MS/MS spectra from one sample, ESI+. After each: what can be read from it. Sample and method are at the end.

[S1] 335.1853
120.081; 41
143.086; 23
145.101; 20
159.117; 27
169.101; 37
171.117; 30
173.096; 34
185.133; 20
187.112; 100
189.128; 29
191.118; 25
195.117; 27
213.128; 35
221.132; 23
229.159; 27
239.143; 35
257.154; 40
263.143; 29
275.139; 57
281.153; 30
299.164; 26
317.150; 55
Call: Neutral losses: 2 H2O to 299.164, 3 H2O to 281.153, C6H10O4 to 189.128. Low-mass fragments fit 171.117 C13H15+, 169.101 C13H13+, 159.117 C12H15+, 145.101 C11H13+, 143.086 C11H11+, 120.081 C8H10N+. Commonly read as 120.081 (phenylalanine immonium), though other structures fit. tR 2.4 min.

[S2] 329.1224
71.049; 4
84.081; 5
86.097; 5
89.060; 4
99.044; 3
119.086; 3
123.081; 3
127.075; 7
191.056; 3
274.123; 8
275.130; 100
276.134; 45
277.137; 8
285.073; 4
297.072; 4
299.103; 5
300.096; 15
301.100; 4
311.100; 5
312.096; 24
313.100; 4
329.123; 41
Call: Neutral losses: NH3 to 312.096. Low-mass fragments fit 127.075 C7H11O2+. tR 2.8 min.

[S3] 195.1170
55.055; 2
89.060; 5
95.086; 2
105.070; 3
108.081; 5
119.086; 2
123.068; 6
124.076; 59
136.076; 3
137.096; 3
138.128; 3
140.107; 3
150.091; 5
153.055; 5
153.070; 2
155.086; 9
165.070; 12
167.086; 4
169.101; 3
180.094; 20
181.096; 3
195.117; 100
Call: Ion formula probably C15H15+. This scan alone may not settle the call. tR 3.1 min.

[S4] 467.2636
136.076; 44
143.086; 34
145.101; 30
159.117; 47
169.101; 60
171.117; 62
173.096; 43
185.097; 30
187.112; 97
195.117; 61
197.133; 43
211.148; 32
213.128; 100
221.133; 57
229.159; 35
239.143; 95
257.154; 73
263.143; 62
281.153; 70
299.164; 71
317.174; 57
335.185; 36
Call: Low-mass fragments fit 171.117 C13H15+, 169.101 C13H13+, 159.117 C12H15+, 145.101 C11H13+, 143.086 C11H11+, 136.076 C8H10NO+. Commonly read as 136.076 (tyrosine immonium), though other structures fit. tR 2.5 min.

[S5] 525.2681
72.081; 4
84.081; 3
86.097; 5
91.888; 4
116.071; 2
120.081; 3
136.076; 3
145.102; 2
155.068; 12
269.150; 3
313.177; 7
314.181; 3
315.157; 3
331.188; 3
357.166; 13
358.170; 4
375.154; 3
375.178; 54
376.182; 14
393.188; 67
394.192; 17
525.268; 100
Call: Ion formula probably C25H42NaO10+. (p = 0.51). tR 2.4 min.
Peaks: 525.268 C25H42NaO10+ precursor; 393.188 C19H30NaO7+; 375.178 C19H28NaO6+; 331.188 C18H28NaO4+; 315.157 C17H24NaO4+; 313.177 C18H26NaO3+; 155.068 C6H12NaO3+

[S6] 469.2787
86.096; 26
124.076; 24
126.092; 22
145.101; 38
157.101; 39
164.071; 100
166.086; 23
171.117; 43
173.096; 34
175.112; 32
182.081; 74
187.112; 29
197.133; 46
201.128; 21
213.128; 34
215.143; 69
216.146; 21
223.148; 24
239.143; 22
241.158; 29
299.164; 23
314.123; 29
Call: Low-mass fragments fit 171.117 C13H15+, 157.101 C12H13+, 145.101 C11H13+, 126.092 C7H12NO+, 124.076 C7H10NO+, 86.096 C5H12N+. Commonly read as 86.096 (leucine or isoleucine immonium), though other structures fit. tR 3.0 min.

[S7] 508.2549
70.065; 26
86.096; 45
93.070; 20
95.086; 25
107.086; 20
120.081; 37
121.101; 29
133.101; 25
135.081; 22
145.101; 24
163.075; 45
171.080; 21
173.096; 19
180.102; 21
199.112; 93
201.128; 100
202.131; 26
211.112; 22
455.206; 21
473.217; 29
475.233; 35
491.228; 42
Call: Ion formula probably C26H38NO9+. (p = 0.53). tR 2.7 min.
Peaks: 491.228 C26H35O9+; 473.217 C26H33O8+; 455.206 C26H31O7+; 211.112 C15H15O+; 201.128 C14H17O+; 199.112 C14H15O+; 180.102 C10H14NO2+; 173.096 C12H13O+; 171.080 C12H11O+; 163.075 C10H11O2+; 145.101 C11H13+; 135.081 C9H11O+; 133.101 C10H13+; 121.101 C9H13+; 107.086 C8H11+; 95.086 C7H11+; 93.070 C7H9+

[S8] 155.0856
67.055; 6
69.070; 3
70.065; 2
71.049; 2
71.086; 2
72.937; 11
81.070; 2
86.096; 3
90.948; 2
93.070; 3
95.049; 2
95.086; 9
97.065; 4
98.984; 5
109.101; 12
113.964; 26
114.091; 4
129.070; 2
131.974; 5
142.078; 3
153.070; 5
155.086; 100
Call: Low-mass fragments fit 129.070 C10H9+. tR 3.1 min.

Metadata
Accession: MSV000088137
